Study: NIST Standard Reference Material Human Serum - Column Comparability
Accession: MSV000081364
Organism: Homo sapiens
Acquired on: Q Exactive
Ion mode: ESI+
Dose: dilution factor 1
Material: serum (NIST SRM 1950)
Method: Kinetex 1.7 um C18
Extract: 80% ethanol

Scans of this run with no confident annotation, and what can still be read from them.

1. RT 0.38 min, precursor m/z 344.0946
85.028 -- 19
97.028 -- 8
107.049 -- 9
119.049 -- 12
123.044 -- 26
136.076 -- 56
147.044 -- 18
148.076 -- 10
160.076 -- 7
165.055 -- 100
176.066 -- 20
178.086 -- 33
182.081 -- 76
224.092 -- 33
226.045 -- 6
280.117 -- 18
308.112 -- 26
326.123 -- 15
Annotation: Tentative formulas, best first: C18H18NO4S+ (85% of fragment height). If right, neutral C18H17NO4S, [M+H]+. If C18H18NO4S+: fragments: 224.092 C11H14NO4+, 182.081 C9H12NO3+, 178.086 C10H12NO2+, 165.055 C9H9O3+, 160.076 C10H10NO+, 148.076 C9H10NO+, 147.044 C9H7O2+, 136.076 C8H10NO+, 123.044 C7H7O2+, 119.049 C8H7O+, 107.049 C7H7O+, 97.028 C5H5O2+, 85.028 C4H5O2+.

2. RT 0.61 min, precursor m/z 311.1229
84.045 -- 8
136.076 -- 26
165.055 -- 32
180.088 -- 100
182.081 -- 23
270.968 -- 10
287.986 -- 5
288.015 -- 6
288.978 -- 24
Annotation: Best ion formula, uncertain: C14H19N2O6+. This scan alone may not settle the call.

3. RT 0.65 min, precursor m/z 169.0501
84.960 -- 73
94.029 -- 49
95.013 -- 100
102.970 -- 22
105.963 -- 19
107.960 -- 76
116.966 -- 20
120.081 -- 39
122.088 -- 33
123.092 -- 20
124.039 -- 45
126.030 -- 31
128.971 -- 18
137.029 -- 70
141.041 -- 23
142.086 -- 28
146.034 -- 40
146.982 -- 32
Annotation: Low-mass fragments fit 124.039 C6H6NO2+, 95.013 C5H3O2+, 94.029 C5H4NO+.

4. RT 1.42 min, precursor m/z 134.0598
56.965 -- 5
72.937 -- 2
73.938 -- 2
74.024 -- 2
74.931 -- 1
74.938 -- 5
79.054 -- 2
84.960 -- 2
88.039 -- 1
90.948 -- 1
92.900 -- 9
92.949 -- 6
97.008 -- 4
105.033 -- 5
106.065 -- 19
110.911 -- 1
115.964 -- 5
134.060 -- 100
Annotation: Ion formula C8H8NO+; adduct and structure open.

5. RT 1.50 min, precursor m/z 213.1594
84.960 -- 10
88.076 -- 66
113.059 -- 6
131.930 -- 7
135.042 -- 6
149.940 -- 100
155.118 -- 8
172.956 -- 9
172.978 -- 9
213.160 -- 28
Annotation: Ion formula C11H21N2O2+; adduct and structure open. Much of the strong signal is not assigned to this ion.

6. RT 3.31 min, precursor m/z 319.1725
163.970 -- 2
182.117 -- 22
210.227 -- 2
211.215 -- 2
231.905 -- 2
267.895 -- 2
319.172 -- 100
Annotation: Ion formula C13H28NaO7+; adduct and structure open. Another ion of the same compound would help confirm this.

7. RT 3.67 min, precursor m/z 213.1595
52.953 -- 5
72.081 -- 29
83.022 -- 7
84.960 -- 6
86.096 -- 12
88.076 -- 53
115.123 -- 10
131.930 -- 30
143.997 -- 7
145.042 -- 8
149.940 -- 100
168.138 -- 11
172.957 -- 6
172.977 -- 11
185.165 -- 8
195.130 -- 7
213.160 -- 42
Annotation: Best ion formula, uncertain: C11H21N2O2+.

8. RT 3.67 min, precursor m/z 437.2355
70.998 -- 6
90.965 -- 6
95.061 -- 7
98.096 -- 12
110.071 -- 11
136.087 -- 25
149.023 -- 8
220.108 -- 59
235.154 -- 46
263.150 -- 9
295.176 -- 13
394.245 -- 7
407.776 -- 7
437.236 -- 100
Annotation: Ion formula C18H38NaO10+; adduct and structure open. Another ion of the same compound would help confirm this.

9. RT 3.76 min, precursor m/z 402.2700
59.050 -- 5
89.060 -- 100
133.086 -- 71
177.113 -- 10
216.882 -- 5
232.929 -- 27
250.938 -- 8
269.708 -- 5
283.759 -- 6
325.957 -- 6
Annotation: Low-mass fragments fit 133.086 C6H13O3+, 89.060 C4H9O2+, 59.050 C3H7O+.

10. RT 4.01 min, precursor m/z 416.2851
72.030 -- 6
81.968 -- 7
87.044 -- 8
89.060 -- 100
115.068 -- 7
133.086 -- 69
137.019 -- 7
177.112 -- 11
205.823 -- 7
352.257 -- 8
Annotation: C18H42NO9+; most likely C18H38O9 as [M+NH4]+. No structure assigned. Class: Organooxygen compounds. (p = 0.79).
Structure candidates for C18H38O9 [M+NH4]+, most likely first: 3,6,9,12,15,18,21,24-octaoxahexacosan-1-ol, CCOCCOCCOCCOCCOCCOCCOCCOCCO (23%) | not listed (77%)
Assigned peaks: 87.044 = C4H7O2+ | 89.060 = C4H9O2+ | 133.086 = C6H13O3+ | 177.112 = C8H17O4+

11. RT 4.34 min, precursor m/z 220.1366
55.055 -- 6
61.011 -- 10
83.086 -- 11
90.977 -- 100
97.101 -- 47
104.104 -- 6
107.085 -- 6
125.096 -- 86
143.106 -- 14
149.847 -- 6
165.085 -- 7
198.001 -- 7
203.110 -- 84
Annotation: Ion formula C10H22NO2S+; adduct and structure open. (p = 0.96).
Assigned peaks: 55.055 = C4H7+ (loss of C6H15NO2S) | 61.011 = C2H5S+ (loss of C8H17NO2) | 83.086 = C6H11+ (loss of C4H11NO2S) | 97.101 = C7H13+ (loss of C3H9NO2S) | 107.085 = C8H11+ (loss of C2H11NO2S) | 125.096 = C8H13O+ (loss of C2H9NOS) | 143.106 = C8H15O2+ (loss of C2H7NS) | 203.110 = C10H19O2S+ (loss of NH3)

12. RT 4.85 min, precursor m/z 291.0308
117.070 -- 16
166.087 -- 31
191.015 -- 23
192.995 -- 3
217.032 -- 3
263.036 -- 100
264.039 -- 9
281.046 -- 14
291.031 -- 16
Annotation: Precursor loses CO to 263.036. Low-mass fragments fit 117.070 C9H9+.

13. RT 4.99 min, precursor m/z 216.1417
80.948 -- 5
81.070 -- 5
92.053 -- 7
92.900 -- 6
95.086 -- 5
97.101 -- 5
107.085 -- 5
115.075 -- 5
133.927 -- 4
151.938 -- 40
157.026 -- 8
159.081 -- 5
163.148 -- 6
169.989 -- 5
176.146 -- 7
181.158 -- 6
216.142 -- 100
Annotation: Low-mass fragments fit 97.101 C7H13+, 95.086 C7H11+, 81.070 C6H9+.

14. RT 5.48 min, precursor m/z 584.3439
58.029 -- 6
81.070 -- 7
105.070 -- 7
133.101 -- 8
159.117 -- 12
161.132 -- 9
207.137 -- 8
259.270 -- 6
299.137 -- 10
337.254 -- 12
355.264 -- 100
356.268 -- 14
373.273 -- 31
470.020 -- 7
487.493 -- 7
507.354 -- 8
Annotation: C30H50NO10+; most likely C30H46O10 as [M+NH4]+. No structure assigned. Class: Steroids and steroid derivatives. (p = 0.76).
Assigned peaks: 81.070 = C6H9+ | 105.070 = C8H9+ | 133.101 = C10H13+ | 159.117 = C12H15+ | 161.132 = C12H17+ | 207.137 = C13H19O2+ | 355.264 = C24H35O2+ | 373.273 = C24H37O3+

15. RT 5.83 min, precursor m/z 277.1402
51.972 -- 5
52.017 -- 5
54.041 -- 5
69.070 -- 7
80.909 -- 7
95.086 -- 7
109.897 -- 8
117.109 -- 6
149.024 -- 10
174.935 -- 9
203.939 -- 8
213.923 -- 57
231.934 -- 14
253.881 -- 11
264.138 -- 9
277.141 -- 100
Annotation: Best ion formula, uncertain: C14H22NaO4+. Another ion of the same compound would help confirm this.

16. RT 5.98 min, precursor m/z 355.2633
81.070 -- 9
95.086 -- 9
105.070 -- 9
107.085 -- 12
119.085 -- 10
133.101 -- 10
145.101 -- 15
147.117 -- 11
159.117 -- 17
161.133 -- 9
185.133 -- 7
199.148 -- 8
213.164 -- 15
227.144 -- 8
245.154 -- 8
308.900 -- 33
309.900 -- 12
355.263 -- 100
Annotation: Ion formula C24H35O2+; adduct and structure open. Class: Steroids and steroid derivatives. (p = 0.99).
Assigned peaks: 81.070 = C6H9+ | 95.086 = C7H11+ | 105.070 = C8H9+ | 107.085 = C8H11+ | 119.085 = C9H11+ | 133.101 = C10H13+ | 145.101 = C11H13+ | 147.117 = C11H15+ | 159.117 = C12H15+ (loss of C12H20O2) | 161.133 = C12H17+ (loss of C12H18O2) | 185.133 = C14H17+ (loss of C10H18O2) | 199.148 = C15H19+ (loss of C9H16O2) | 213.164 = C16H21+ (loss of C8H14O2) | 227.144 = C16H19O+ (loss of C8H16O) | 245.154 = C16H21O2+ (loss of C8H14) | 355.263 = precursor

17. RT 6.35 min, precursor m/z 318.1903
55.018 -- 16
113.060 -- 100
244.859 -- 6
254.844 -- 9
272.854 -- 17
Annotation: Low-mass fragments fit 113.060 C6H9O2+, 55.018 C3H3O+. Tentative formulas, best first: C15H28NO6+ (48% of fragment height).

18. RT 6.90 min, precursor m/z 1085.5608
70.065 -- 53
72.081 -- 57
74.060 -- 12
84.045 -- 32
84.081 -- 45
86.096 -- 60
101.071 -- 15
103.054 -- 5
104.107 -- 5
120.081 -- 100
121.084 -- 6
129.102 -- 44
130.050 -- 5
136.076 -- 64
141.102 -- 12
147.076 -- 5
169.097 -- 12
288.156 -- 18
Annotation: C50H77N12O15+; most likely C50H76N12O15 as [M+H]+. No structure assigned. (p = 0.75).
Assigned peaks: 70.065 = C4H8N+ | 72.081 = C4H10N+ | 74.060 = C3H8NO+ | 84.045 = C4H6NO+ | 84.081 = C5H10N+ | 86.096 = C5H12N+ | 101.071 = C4H9N2O+ | 103.054 = C8H7+ | 104.107 = C5H14NO+ | 120.081 = C8H10N+ | 129.102 = C6H13N2O+ | 130.050 = C5H8NO3+ | 136.076 = C8H10NO+ | 141.102 = C7H13N2O+ | 147.076 = C5H11N2O3+ | 169.097 = C8H13N2O2+

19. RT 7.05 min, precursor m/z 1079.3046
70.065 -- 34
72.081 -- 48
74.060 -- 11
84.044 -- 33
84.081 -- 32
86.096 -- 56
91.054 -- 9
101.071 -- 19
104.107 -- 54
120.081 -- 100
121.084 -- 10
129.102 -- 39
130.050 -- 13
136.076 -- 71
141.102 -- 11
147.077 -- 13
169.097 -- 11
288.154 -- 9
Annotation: Low-mass fragments fit 147.077 C5H11N2O3+, 136.076 C8H10NO+, 130.050 C5H8NO3+, 129.102 C6H13N2O+, 120.081 C8H10N+, 104.107 C5H14NO+, 101.071 C4H9N2O+, 91.054 C7H7+, 86.096 C5H12N+, 84.081 C5H10N+, 84.044 C4H6NO+, 74.060 C3H8NO+, 72.081 C4H10N+, 70.065 C4H8N+.

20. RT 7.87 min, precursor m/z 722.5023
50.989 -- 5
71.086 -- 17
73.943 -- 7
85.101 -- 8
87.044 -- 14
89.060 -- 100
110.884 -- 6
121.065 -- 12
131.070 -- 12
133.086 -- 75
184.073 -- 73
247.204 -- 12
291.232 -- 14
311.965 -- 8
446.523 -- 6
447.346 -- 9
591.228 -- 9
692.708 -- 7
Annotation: Low-mass fragments fit 133.086 C6H13O3+, 131.070 C6H11O3+, 121.065 C8H9O+, 89.060 C4H9O2+, 87.044 C4H7O2+, 85.101 C6H13+, 71.086 C5H11+.

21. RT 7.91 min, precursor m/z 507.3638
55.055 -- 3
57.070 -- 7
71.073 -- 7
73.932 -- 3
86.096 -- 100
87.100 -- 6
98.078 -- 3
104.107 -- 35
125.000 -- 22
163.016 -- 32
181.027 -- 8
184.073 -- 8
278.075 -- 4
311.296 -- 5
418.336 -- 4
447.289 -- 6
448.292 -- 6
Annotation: Likely the lipid LPC O-18:2 (C26H52NO6P, [M+H]+). What was isolated is the M+1 isotope of that ion. (p = 0.70)

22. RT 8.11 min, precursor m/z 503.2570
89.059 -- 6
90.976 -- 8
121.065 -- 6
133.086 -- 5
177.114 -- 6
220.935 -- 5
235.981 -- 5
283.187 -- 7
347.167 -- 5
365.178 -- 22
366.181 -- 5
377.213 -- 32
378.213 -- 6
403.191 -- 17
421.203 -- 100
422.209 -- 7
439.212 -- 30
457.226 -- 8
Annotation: Low-mass fragments fit 133.086 C6H13O3+, 121.065 C8H9O+, 89.059 C4H9O2+.

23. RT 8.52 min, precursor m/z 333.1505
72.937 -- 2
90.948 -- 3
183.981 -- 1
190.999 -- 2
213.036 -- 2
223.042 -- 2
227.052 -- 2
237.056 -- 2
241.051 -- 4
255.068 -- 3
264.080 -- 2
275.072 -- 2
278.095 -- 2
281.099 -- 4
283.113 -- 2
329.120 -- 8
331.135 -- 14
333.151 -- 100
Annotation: Unassigned.

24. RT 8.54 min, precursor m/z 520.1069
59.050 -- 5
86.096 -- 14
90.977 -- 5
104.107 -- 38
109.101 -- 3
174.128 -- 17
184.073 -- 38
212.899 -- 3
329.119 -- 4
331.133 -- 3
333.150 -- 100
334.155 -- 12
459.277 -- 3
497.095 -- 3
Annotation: Low-mass fragments fit 174.128 C12H16N+, 104.107 C5H14NO+, 86.096 C5H12N+.

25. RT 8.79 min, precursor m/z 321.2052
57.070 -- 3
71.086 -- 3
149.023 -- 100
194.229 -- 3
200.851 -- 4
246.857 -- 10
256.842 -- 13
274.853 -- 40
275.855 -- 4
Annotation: C19H29O4+; most likely C19H28O4 as [M+H]+. No structure assigned. Class: Benzene and substituted derivatives. (p = 0.87).
Structure candidates for C19H28O4 [M+H]+, most likely first: 2-undecoxycarbonylbenzoic acid, CCCCCCCCCCCOC(=O)c1ccccc1C(=O)O (16%) | 2-(8-methyldecoxycarbonyl)benzoic acid, CCC(C)CCCCCCCOC(=O)c1ccccc1C(=O)O (9%) | 2-(2-methyldecoxycarbonyl)benzoic acid, CCCCCCCCC(C)COC(=O)c1ccccc1C(=O)O (7%) | 2-(2-methyldecan-3-yloxycarbonyl)benzoic acid, CCCCCCCC(OC(=O)c1ccccc1C(=O)O)C(C)C (5%) | not listed (63%)
Assigned peaks: 149.023 = C8H5O3+ (loss of C11H24O)
